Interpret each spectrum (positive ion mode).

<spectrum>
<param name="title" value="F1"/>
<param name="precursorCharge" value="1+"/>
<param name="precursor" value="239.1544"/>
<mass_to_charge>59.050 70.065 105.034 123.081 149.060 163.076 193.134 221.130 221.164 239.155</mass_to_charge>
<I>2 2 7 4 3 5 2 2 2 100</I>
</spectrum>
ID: The ion is C16H19N2+. Another ion of the same compound would help confirm this. Retention 2.9 min.

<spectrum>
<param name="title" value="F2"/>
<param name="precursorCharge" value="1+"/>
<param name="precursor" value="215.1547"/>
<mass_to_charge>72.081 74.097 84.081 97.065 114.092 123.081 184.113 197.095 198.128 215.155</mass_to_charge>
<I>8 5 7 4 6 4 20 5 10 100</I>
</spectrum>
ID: Ion C14H19N2+, likely [M+H]+ of C14H18N2; structure open. Retention 2.9 min.
Fragment ions: m/z 72.081 C4H10N+ (C10H9N lost); m/z 74.097 C4H12N+ (C10H7N lost); m/z 84.081 C5H10N+ (C9H9N lost); m/z 184.113 C13H14N+ (CH5N lost); m/z 198.128 C14H16N+ (NH3 lost); m/z 215.155 precursor

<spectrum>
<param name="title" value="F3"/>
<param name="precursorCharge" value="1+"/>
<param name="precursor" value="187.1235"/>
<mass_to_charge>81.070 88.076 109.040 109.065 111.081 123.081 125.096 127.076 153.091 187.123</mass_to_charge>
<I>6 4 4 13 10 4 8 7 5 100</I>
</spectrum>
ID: Best ion formula, uncertain: C12H15N2+. A better scan would help confirm this. Retention 2.9 min.

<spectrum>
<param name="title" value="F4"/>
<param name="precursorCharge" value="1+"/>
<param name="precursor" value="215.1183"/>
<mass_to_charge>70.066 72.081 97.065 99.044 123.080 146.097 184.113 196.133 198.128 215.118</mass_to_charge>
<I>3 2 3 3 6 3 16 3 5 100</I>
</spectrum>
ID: Ion C13H15N2O+, likely [M+H]+ of C13H14N2O; structure open. Retention 2.9 min.

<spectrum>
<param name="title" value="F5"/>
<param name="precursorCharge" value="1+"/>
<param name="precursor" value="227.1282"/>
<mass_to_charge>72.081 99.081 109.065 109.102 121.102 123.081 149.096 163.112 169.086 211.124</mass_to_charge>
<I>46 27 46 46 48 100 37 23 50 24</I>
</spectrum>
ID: Neutral losses: CH2O2 + H2O to 163.112. Fragments with one fitting formula: 169.086 C9H13O3+, 163.112 C11H15O+, 149.096 C10H13O+, 123.081 C8H11O+, 121.102 C9H13+, 109.102 C8H13+, 109.065 C7H9O+, 99.081 C6H11O+, 72.081 C4H10N+. No formula scored well. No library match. Retention 2.9 min.

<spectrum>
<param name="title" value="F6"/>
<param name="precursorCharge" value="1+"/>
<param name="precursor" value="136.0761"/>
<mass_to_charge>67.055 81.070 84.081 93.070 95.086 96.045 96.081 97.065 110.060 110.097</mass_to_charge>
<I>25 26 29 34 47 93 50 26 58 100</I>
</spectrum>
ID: Best ion formula, uncertain: C8H10NO+. Retention 2.9 min.
Fragment ions: m/z 67.055 C5H7+ (C3H3NO lost); m/z 81.070 C6H9+ (C2HNO lost); m/z 93.070 C7H9+ (HNCO lost); m/z 96.045 C5H6NO+ (C3H4 lost); m/z 97.065 C6H9O+ (C2HN lost); m/z 110.060 C6H8NO+ (C2H2 lost)

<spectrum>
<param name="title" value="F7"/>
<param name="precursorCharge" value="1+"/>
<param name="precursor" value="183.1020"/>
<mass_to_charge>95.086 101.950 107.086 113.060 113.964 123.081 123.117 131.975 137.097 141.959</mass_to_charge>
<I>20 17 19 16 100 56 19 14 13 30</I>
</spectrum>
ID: Ion C10H15O3+, likely [M+H]+ of C10H14O3; structure open. Retention 2.9 min.
Fragment ions: m/z 95.086 C7H11+ (C3H4O3 lost); m/z 107.086 C8H11+ (C2H4O3 lost); m/z 113.060 C6H9O2+ (C4H6O lost); m/z 123.081 C8H11O+ (C2H4O2 lost); m/z 137.097 C9H13O+ (CH2O2 lost)

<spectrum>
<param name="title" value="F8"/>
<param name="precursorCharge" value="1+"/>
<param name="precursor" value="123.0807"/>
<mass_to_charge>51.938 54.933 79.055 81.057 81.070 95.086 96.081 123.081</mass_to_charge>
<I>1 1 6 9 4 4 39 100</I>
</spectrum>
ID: Ion C8H11O+, likely [M+H]+ of C8H10O; structure open. Retention 2.9 min.

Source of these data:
Sample origin: Homo sapiens
MS platform: Q Exactive
Sample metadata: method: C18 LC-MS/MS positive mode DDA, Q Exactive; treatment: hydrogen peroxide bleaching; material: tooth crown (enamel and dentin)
Project: phase 3 300 human teeth samples
Keywords: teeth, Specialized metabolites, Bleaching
